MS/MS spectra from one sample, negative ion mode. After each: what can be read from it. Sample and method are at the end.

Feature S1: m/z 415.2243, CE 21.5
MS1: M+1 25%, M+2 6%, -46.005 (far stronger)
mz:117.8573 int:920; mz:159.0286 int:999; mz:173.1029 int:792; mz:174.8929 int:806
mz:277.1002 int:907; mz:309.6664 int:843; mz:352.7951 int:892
Best ion formula, uncertain: C23H31N2O5-. This scan alone may not settle the call. Much of the strong signal is not assigned to this ion. tR 30.0 min.

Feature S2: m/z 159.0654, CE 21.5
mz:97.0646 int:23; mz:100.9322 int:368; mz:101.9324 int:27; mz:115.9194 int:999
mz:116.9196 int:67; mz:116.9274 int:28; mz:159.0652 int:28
Likely inorganic or metal-containing ion. Estimated probability 0.80. The spectrum may be mixed. tR 30.0 min.

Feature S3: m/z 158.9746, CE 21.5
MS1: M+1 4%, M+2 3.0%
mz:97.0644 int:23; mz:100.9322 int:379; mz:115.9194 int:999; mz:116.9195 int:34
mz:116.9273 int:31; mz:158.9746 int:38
Likely inorganic or metal-containing ion. Estimated probability 0.80. tR 30.0 min.

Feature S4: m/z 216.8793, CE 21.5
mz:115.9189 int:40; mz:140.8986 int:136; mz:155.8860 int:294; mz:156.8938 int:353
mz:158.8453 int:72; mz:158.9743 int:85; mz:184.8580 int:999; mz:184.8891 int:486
Likely inorganic or metal-containing ion. Estimated probability 0.80. The spectrum may be mixed. tR 30.1 min.

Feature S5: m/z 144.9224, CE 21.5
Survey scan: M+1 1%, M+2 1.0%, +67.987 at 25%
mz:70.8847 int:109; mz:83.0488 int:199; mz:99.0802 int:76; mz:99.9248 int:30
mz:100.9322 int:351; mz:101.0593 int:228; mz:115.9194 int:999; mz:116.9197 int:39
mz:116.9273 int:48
Likely inorganic or metal-containing ion. Estimated probability 0.80. tR 30.1 min.

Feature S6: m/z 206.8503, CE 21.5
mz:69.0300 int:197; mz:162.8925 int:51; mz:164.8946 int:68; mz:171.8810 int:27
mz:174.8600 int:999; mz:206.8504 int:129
Likely inorganic or metal-containing ion. Estimated probability 0.80. tR 30.1 min.

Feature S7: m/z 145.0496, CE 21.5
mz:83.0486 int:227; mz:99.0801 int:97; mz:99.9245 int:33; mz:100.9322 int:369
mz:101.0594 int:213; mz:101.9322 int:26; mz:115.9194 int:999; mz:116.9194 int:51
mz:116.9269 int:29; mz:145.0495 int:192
Likely inorganic or metal-containing ion. This scan alone may not settle the call. Estimated probability 0.78. The spectrum may be mixed. tR 30.1 min.

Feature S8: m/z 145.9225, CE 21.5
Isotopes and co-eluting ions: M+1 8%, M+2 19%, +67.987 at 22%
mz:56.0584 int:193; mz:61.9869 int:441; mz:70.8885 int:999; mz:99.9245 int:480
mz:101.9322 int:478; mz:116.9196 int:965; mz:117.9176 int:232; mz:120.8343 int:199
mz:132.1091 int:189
Likely inorganic or metal-containing ion. Estimated probability 0.80. tR 30.1 min.

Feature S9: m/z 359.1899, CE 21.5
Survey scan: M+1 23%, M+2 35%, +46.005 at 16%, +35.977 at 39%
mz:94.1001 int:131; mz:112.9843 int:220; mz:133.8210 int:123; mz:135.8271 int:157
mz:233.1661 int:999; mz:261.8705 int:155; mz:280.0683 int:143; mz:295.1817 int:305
Candidate ion formulas, none certain: C21H28ClN2O- 0.57. If right, neutral C21H29ClN2O, [M-H]-. If C21H28ClN2O-: assigned ions: 295.1817 C19H23N2O-, 233.1661 C14H21N2O-. tR 30.1 min.

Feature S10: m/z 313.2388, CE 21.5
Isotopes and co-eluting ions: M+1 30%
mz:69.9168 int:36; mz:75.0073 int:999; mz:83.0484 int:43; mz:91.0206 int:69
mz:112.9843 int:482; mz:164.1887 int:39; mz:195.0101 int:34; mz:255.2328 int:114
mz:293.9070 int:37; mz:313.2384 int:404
Likely formula C18H34O4 ([M-H]-, ion C18H33O4-). Much of the strong signal is not assigned to this ion. tR 30.1 min.

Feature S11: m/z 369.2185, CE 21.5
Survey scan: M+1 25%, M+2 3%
mz:112.9839 int:45; mz:135.1004 int:49; mz:232.9852 int:78; mz:233.1657 int:725 C14H21N2O-
mz:252.9149 int:42; mz:291.1222 int:53; mz:295.1816 int:999 C19H23N2O- (loss of C3H6O2); mz:349.3896 int:46
Best ion formula, uncertain: C22H29N2O3-. This scan alone may not settle the call. Estimated probability 0.76. tR 30.1 min.

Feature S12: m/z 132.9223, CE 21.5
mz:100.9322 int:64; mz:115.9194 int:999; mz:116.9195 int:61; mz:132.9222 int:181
Likely inorganic or metal-containing ion. This scan alone may not settle the call. Estimated probability 0.78. tR 30.1 min.

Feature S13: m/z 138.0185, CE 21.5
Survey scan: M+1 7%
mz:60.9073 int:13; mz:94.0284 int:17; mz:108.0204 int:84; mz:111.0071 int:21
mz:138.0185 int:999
Likely inorganic or metal-containing ion. This scan alone may not settle the call. Estimated probability 0.78. tR 30.1 min.

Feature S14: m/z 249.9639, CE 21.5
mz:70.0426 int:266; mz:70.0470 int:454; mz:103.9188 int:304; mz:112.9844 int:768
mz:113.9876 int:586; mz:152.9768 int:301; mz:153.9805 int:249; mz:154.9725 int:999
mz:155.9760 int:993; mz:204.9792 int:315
Likely inorganic or metal-containing ion. Estimated probability 0.80. The spectrum may be mixed. tR 30.1 min.

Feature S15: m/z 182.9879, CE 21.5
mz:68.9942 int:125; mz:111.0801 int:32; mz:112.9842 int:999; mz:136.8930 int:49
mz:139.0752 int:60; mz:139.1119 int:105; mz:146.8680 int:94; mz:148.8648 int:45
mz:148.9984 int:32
Likely inorganic or metal-containing ion. This scan alone may not settle the call. Estimated probability 0.78. The spectrum may be mixed. tR 30.1 min.

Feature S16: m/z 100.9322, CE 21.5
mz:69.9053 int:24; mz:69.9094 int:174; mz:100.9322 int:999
Likely inorganic or metal-containing ion. This scan alone may not settle the call. Estimated probability 0.78. tR 30.2 min.

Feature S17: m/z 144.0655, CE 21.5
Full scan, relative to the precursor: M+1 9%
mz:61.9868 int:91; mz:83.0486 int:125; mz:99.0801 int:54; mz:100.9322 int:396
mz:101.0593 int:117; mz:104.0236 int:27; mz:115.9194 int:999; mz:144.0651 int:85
Likely inorganic or metal-containing ion. Estimated probability 0.80. tR 30.2 min.

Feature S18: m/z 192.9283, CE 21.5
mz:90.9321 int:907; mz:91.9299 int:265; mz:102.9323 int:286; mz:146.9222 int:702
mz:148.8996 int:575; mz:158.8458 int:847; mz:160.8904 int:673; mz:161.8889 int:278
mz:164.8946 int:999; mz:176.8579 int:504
Likely inorganic or metal-containing ion. Estimated probability 0.80. The spectrum may be mixed. tR 30.2 min.

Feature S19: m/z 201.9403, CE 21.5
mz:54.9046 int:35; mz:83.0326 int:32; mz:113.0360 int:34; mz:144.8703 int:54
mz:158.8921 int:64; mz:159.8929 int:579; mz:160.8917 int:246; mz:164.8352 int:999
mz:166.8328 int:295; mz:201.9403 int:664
Likely inorganic or metal-containing ion. Estimated probability 0.80. The spectrum may be mixed. tR 30.2 min.

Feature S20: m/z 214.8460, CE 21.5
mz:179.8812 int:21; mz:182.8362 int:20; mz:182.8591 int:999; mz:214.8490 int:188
Likely inorganic or metal-containing ion. This scan alone may not settle the call. Estimated probability 0.78. The spectrum may be mixed. tR 30.2 min.

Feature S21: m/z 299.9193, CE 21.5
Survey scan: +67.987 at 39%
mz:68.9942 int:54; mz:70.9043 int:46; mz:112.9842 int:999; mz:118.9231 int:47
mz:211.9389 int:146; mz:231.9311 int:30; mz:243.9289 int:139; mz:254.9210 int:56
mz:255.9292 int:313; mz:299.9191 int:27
Likely inorganic or metal-containing ion. Estimated probability 0.80. tR 30.2 min.

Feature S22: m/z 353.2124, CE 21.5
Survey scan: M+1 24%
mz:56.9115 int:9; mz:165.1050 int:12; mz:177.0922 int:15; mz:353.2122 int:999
Best ion formula, uncertain: C23H29O3-. tR 30.2 min.

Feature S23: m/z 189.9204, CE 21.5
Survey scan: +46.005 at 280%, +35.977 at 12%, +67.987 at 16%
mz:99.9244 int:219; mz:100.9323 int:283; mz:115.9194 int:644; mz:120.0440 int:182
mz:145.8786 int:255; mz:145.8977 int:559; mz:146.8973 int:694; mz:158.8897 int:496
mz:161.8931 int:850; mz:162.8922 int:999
Likely inorganic or metal-containing ion. Estimated probability 0.80. tR 30.2 min.

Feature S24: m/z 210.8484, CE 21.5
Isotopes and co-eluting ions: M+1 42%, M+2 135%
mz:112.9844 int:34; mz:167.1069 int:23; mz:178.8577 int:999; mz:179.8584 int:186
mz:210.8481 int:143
Likely inorganic or metal-containing ion. Estimated probability 0.80. tR 30.2 min.

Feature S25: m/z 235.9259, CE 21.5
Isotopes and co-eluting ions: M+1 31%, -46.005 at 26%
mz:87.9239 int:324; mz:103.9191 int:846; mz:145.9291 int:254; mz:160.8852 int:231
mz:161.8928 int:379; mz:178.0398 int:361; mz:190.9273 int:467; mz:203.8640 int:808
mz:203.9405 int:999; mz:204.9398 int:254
Likely inorganic or metal-containing ion. Estimated probability 0.80. tR 30.2 min.

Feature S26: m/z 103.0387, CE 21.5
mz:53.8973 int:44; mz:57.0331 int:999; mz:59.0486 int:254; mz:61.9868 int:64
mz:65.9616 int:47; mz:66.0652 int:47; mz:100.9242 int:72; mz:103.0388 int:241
Neutral losses: CO2 to 59.0486, CH2O2 to 57.0331. tR 30.2 min.

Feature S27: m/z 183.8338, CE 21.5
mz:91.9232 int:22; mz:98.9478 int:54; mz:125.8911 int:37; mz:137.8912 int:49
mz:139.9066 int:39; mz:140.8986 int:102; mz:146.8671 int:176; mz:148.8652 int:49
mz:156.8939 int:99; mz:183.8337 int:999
Likely inorganic or metal-containing ion. Estimated probability 0.80. tR 30.3 min.

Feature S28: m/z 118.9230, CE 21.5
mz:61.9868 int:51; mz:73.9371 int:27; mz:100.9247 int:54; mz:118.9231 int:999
Likely inorganic or metal-containing ion. This scan alone may not settle the call. Estimated probability 0.78. The spectrum may be mixed. tR 30.3 min.

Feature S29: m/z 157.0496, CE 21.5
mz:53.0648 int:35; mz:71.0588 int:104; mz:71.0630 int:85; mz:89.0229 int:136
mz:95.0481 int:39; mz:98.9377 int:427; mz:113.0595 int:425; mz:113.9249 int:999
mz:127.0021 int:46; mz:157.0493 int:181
Likely inorganic or metal-containing ion. This scan alone may not settle the call. Estimated probability 0.78. The spectrum may be mixed. tR 30.3 min.

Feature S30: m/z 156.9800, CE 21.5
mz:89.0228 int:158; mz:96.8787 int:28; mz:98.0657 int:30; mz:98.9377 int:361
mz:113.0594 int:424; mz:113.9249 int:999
Likely inorganic or metal-containing ion. Estimated probability 0.80. The spectrum may be mixed. tR 30.3 min.

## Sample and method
Sample origin: Solanum lycopersicum
Acquired on: Thermo Q Exactive Plus Orbitrap
Run details: extract: isopropanol/chloroform/methanol lipid extraction; material: roots; treatment: hypoxia (48 h waterlogging); method: C30 reversed phase, negative mode; strain: Moneymaker; chromatography: Reversed phase; Thermo Accucore C30 (150 x 2.1mm,2.6um)
Data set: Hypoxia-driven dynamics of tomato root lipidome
